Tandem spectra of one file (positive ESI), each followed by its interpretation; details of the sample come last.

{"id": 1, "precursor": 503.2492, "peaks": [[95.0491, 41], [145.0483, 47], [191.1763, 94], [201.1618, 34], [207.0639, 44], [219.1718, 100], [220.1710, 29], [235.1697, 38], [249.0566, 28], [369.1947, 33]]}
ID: Fragments with one fitting formula: 95.0491 C6H7O+. No confident formula. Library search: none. tR 2.8 min.

{"id": 2, "precursor": 216.1008, "peaks": [[107.0931, 2], [152.0217, 2], [166.0466, 2], [173.0833, 24, "C11H11NO+•"], [174.0896, 24, "C11H12NO+"], [191.0314, 2], [197.1030, 2], [204.0953, 2], [205.0617, 2], [216.1007, 100, "C13H14NO2+ (precursor)"]]}
ID: The ion is C13H14NO2+. This scan alone may not settle the call. tR 1.8 min.

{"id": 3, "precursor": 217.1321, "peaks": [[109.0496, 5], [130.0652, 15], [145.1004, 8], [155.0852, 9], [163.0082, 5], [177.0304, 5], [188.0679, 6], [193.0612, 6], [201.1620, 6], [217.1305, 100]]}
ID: Best ion formula, uncertain: C13H17N2O+. tR 1.9 min.

{"id": 4, "precursor": 206.0801, "peaks": [[117.0566, 5, "C8H7N+•"], [119.0496, 3, "C8H7O+"], [121.1003, 4], [145.0503, 13, "C9H7NO+•"], [172.0348, 4], [173.0470, 21, "C10H7NO2+•"], [188.0800, 4], [190.0479, 6, "C10H8NO3+"], [191.0540, 5], [206.0803, 100, "C11H12NO3+ (precursor)"]]}
ID: Ion C11H12NO3+, likely [M+H]+ of C11H11NO3; structure open. tR 3.2 min.
Candidates for C11H11NO3 [M+H]+, with the chance of each: 6,7-dimethoxy-1H-quinolin-4-one, COc1cc2[nH]ccc(=O)c2cc1OC: 0.13 | 7,8-dimethoxy-2H-isoquinolin-1-one, COc1ccc2cc[nH]c(=O)c2c1OC: 0.11 | 5,8-dimethoxy-1H-quinolin-4-one, COc1ccc(OC)c2c(=O)cc[nH]c12: 0.10 | not listed: 0.66

{"id": 5, "precursor": 316.1524, "peaks": [[149.0577, 17, "C9H9O2+"], [160.0757, 19, "C10H10NO+"], [174.0546, 11, "C10H8NO2+"], [188.0661, 43], [216.0958, 11], [232.0589, 98, "C12H10NO4+"], [247.0854, 21], [270.1024, 10], [294.1252, 10], [316.1530, 100, "C18H22NO4+ (precursor)"]]}
ID: Ion C18H22NO4+, likely [M+H]+ of C18H21NO4; structure open. tR 2.9 min.

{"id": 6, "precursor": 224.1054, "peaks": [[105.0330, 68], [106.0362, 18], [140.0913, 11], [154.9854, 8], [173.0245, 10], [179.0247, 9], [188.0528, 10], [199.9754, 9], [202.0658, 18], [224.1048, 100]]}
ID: The ion is C15H14NO+. This scan alone may not settle the call. tR 3.1 min.

{"id": 7, "precursor": 431.1899, "peaks": [[75.0438, 5, "C3H7O2+"], [85.0272, 44, "C4H5O2+"], [129.0537, 49, "C6H9O3+"], [130.0577, 5], [145.0478, 9, "C6H9O4+"], [147.0638, 100, "C6H11O4+"], [185.0943, 5, "C13H13O+"], [255.0853, 6, "C12H15O6+"], [273.0972, 6, "C12H17O7+"], [309.1183, 23, "C12H21O9+"]]}
ID: Likely 2-Phenylethyl D-rutinoside, CC1OC(OCC2OC(OCCc3ccccc3)C(O)C(O)C2O)C(O)C(O)C1O or a close isomer (C20H30O10, [M+H]+). Likely class: Organooxygen compounds. tR 2.1 min.
Candidates for C20H30O10 [M+H]+, with the chance of each: 2-Phenylethyl D-rutinoside, CC1OC(OCC2OC(OCCc3ccccc3)C(O)C(O)C2O)C(O)C(O)C1O: 0.18 | not listed: 0.82

{"id": 8, "precursor": 507.1717, "peaks": [[85.0272, 9, "C4H5O2+"], [177.0539, 11, "C10H9O3+"], [181.0831, 12], [183.0643, 100, "C9H11O4+"], [193.1547, 10], [207.0636, 25, "C11H11O4+"], [242.1167, 41], [243.1170, 10, "C19H15+"], [260.1287, 24], [505.2064, 9]]}
ID: Ion C21H31O14+, likely [M+H]+ of C21H30O14; structure open. This scan alone may not settle the call. tR 2.0 min.

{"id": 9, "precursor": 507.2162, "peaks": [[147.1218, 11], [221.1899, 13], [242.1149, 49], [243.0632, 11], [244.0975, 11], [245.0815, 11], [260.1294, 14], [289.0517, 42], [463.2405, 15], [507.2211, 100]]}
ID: Fragments with one fitting formula: 147.1218 C5H15N4O+. No confident formula. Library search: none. tR 3.3 min.

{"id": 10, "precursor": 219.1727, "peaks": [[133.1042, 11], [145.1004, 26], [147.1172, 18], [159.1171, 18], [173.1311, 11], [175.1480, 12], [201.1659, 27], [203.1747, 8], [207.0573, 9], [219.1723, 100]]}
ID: The ion is C15H23O+. tR 3.3 min.

{"id": 11, "precursor": 470.1286, "peaks": [[127.0378, 2], [207.0528, 15, "C10H9NO4+•"], [222.0748, 100, "C11H12NO4+"], [223.0766, 14], [470.1265, 12, "C20H24NO12+ (precursor)"]]}
ID: Best ion formula, uncertain: C20H24NO12+. tR 2.0 min.

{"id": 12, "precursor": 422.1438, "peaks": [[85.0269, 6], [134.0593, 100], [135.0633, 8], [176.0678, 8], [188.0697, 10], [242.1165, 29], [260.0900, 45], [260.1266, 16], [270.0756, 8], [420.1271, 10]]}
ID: Precursor loses C6H10O5 to 260.0900. Ranked ion formulas (unconfirmed): C20H24NO9+ 0.47. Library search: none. tR 2.2 min.

{"id": 13, "precursor": 857.4176, "peaks": [[137.0949, 11, "C9H13O+"], [149.0956, 21, "C10H13O+"], [224.1056, 13], [479.2737, 12, "C30H39O5+"], [497.2900, 46], [498.2939, 12], [515.2980, 100, "C30H43O7+"], [516.3126, 21], [533.3088, 32, "C30H45O8+"], [854.3770, 13]]}
ID: Best ion formula, uncertain: C42H65O18+. This scan alone may not settle the call. tR 3.5 min.

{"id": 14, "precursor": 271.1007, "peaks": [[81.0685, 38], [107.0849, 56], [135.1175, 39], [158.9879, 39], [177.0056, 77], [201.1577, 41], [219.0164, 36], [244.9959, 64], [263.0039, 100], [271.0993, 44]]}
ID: Fragments with one fitting formula: 107.0849 C8H11+. No confident formula. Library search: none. tR 2.7 min.

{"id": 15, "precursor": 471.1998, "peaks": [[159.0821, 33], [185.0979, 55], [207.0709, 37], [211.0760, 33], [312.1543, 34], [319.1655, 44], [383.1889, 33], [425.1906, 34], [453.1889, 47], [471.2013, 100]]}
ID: Ion C26H31O8+, likely [M+H]+ of C26H30O8; structure open. tR 2.2 min.

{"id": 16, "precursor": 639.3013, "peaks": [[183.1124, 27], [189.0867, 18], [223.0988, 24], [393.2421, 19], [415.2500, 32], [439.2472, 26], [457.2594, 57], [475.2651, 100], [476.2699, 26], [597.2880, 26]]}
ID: Precursor loses C2H2O to 597.2880. No confident formula. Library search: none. tR 2.5 min.

{"id": 17, "precursor": 561.1942, "peaks": [[175.0389, 9, "C10H7O3+"], [177.0540, 8, "C10H9O3+"], [207.0653, 24, "C11H11O4+"], [245.0796, 8, "C14H13O4+"], [253.0844, 9, "C16H13O3+"], [279.1241, 20], [331.0967, 13, "C12H20NaO9+"], [558.6739, 7], [559.1854, 10], [561.1922, 100, "C26H34NaO12+ (precursor)"]]}
ID: Ion C26H34NaO12+, likely [M+Na]+ of C26H34O12; structure open. This scan alone may not settle the call. tR 2.9 min.
Candidates for C26H34O12 [M+Na]+, with the chance of each: CC(C)=CCc1c(OC2OC(COC3OC(C)C(O)C(O)C3O)C(O)C(O)C2O)ccc2ccc(=O)oc12 (in silico): 0.07 | CC(C)=CCc1cc2ccc(=O)oc2cc1OC1OC(COC2OC(C)C(O)C(O)C2O)C(O)C(O)C1O (in silico): 0.03 | not listed: 0.90

{"id": 18, "precursor": 436.1959, "peaks": [[172.0733, 8, "C11H10NO+"], [207.0634, 10, "C11H11O4+"], [226.0815, 20, "C11H14O5+•"], [227.0839, 10, "C18H11+"], [256.1310, 100, "C16H18NO2+"], [257.1345, 12], [274.1408, 12, "C16H20NO3+"], [277.1000, 8], [400.1143, 6], [423.1239, 8]]}
ID: Best ion formula, uncertain: C22H30NO8+. tR 3.4 min.

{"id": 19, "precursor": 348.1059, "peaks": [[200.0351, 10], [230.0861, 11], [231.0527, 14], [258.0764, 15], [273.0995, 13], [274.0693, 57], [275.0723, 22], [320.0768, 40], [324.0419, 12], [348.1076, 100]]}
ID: No confident formula. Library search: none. tR 3.4 min.

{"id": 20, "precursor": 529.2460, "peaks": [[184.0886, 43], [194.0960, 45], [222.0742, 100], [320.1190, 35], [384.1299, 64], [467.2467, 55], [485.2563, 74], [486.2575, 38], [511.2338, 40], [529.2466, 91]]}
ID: Precursor loses H2O to 511.2338, CO2 to 485.2563. Ranked ion formulas (unconfirmed): C23H37N4O10+ 0.12. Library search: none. tR 2.3 min.

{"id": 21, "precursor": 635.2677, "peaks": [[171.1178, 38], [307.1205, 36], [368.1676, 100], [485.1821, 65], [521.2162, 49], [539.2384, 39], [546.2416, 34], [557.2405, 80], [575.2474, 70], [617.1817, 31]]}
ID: Precursor loses C2H4O2 to 575.2474. No confident formula. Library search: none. tR 3.5 min.

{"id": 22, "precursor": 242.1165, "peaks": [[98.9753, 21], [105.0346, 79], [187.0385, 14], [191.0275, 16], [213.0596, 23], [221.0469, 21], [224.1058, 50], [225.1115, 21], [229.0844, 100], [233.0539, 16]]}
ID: Ion C15H16NO2+, likely [M+H]+ of C15H15NO2; structure open. Some main peaks are unassigned, so the spectrum may be mixed. tR 2.4 min.

{"id": 23, "precursor": 461.1292, "peaks": [[127.0401, 4], [147.0415, 4], [180.0401, 6], [195.0627, 15, "C10H11O4+"], [207.0655, 4], [213.0743, 100, "C10H13O5+"], [214.0790, 14], [296.2569, 6], [314.2716, 4], [461.1295, 6, "C19H25O13+ (precursor)"]]}
ID: Best ion formula, uncertain: C19H25O13+. This scan alone may not settle the call. tR 2.9 min.

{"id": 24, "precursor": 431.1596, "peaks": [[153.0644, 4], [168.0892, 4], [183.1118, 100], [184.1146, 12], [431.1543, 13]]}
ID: Ranked ion formulas (unconfirmed): C22H27N2O5S+ 0.13. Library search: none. tR 3.2 min.

{"id": 25, "precursor": 491.1758, "peaks": [[85.0270, 8, "C4H5O2+"], [129.0524, 8], [147.0650, 4, "C6H11O4+"], [165.0525, 8, "C9H9O3+"], [183.0640, 100, "C9H11O4+"], [184.0676, 10], [329.1180, 4], [345.1169, 27, "C15H21O9+"], [443.1585, 12], [461.1670, 10]]}
ID: Tentatively COc1cc(OC2OC(COC3OC(C)C(O)C(O)C3O)C(O)C(O)C2O)cc(O)c1C(C)=O or a related isomer (C21H30O13, [M+H]+). tR 2.2 min.
Candidates for C21H30O13 [M+H]+, with the chance of each: COc1cc(O)c(C(C)=O)c(OC2OC(COC3OC(C)C(O)C(O)C3O)C(O)C(O)C2O)c1: 0.06 | COc1cc(OC2OC(COC3OC(C)C(O)C(O)C3O)C(O)C(O)C2O)cc(O)c1C(C)=O: 0.05 | not listed: 0.89

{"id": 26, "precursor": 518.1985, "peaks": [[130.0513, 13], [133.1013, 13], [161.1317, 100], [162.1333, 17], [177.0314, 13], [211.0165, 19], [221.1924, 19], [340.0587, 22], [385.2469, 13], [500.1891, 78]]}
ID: Precursor loses H2O to 500.1891. Fragments with one fitting formula: 161.1317 C12H17+, 133.1013 C10H13+. No confident formula. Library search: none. tR 3.4 min.

{"id": 27, "precursor": 393.1530, "peaks": [[147.0423, 8, "C9H7O2+"], [175.0368, 100, "C10H7O3+"], [194.0963, 6], [231.0662, 5], [231.1012, 94, "C14H15O3+"], [232.1034, 17], [272.1287, 8], [273.1317, 5, "C13H21O6+"], [375.1389, 12, "C20H23O7+"], [393.1484, 9, "C20H25O8+ (precursor)"]]}
ID: Ion C20H25O8+, likely [M+H]+ of C20H24O8; structure open. Likely class: Coumarins and derivatives. tR 2.8 min.
Candidates for C20H24O8 [M+H]+, with the chance of each: CC(C)=CCc1cc2ccc(=O)oc2cc1OC1OC(CO)C(O)C(O)C1O: 0.14 | CC(C)=CCc1c(OC2(O)C(CO)OCC(O)C2O)ccc2ccc(=O)oc12: 0.07 | CC(C)=CCc1ccc2oc(=O)c(OC3OC(CO)C(O)C(O)C3O)cc2c1: 0.05 | CC(C)=CCc1c(OC2OC(CO)C(O)C(O)C2O)ccc2ccc(=O)oc12: 0.04 | not listed: 0.70

{"id": 28, "precursor": 219.1730, "peaks": [[119.0833, 24], [131.0856, 10, "C10H11+"], [145.1013, 13, "C11H13+"], [159.1118, 17], [161.1314, 29, "C12H17+"], [201.0996, 6], [201.1619, 100, "C15H21+"], [202.1671, 7], [203.1765, 15], [219.1732, 95, "C15H23O+ (precursor)"]]}
ID: The ion is C15H23O+. This scan alone may not settle the call. tR 1.9 min.

{"id": 29, "precursor": 366.0994, "peaks": [[175.0374, 100, "C10H7O3+"], [176.0400, 12], [187.0388, 3], [203.0686, 5, "C12H11O3+"], [217.0869, 7], [245.0792, 48, "C14H13O4+"], [246.0833, 7], [247.0908, 4], [346.2617, 4], [366.1006, 12, "C17H20NO6S+ (precursor)"]]}
ID: Best ion formula, uncertain: C17H20NO6S+. tR 1.9 min.

{"id": 30, "precursor": 521.2578, "peaks": [[177.0526, 22, "C10H9O3+"], [192.0646, 10], [193.0475, 100, "C10H9O4+"], [194.0527, 9], [207.0623, 16, "C11H11O4+"], [213.0739, 18, "C10H13O5+"], [219.0632, 10, "C12H11O4+"], [219.1736, 15, "C15H23O+"], [237.1822, 19, "C15H25O2+"], [518.2001, 10]]}
ID: Ion C24H41O12+, likely [M+H]+ of C24H40O12; structure open. This scan alone may not settle the call. tR 2.1 min.
Candidates for C24H40O12 [M+H]+, with the chance of each: CC1=CC(=O)CC(C)(C)C1(O)CCC(C)OC1OC(COC2OC(CO)C(O)C2O)C(O)C(O)C1O: 0.31 | CC(C=CC1(O)C(C)CC(=O)CC1(C)C)OC1OC(COC2OCC(O)C(O)C2O)C(O)C(O)C1O: 0.06 | 7,8-Dihydrovomifoliol 9-[apiosyl-(1->6)-glucoside], CC1=CC(=O)CC(C)(C)C1(O)CCC(C)OC1OC(COC2OCC(O)(CO)C2O)C(O)C(O)C1O: 0.03 | not listed: 0.60

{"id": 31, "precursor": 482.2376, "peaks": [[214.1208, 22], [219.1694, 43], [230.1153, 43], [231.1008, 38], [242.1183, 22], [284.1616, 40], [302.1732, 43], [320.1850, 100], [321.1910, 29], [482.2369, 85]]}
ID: Precursor loses C6H10O5 to 320.1850, C6H12O6 to 302.1732. No confident formula. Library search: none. tR 2.8 min.

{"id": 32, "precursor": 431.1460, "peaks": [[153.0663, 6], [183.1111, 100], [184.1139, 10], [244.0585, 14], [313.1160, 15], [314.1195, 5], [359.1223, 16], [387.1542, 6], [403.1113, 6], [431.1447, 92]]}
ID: Ranked ion formulas (unconfirmed): C18H27N2O8S+ 0.31. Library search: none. tR 3.2 min.

{"id": 33, "precursor": 505.2645, "peaks": [[145.0472, 12], [149.1326, 36, "C11H17+"], [203.1778, 38, "C15H23+"], [219.1699, 12], [221.1891, 100, "C15H25O+"], [222.1912, 16], [231.0485, 15, "C9H11O7+"], [249.0555, 14], [258.0717, 17, "C11H14O7+•"], [289.0497, 16]]}
ID: Ion C24H41O11+, likely [M+H]+ of C24H40O11; structure open. This scan alone may not settle the call. tR 3.4 min.

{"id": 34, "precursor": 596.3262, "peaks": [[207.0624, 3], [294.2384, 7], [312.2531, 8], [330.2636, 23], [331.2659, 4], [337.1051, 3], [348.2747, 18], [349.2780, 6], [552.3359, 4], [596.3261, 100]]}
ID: Precursor loses CO2 to 552.3359. No confident formula. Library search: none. tR 2.5 min.

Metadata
Organism or sample type: Citrus sinensis
Acquired on: maXis 4G
Study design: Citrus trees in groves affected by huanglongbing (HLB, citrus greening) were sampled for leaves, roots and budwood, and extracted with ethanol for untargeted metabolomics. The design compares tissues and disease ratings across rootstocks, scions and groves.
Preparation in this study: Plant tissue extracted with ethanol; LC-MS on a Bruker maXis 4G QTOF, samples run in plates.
Hlb disease rating: 3
Health: Sick
Material: Roots
Genotype: rootstock: Sour Orange
Strain: Parson Brown
Data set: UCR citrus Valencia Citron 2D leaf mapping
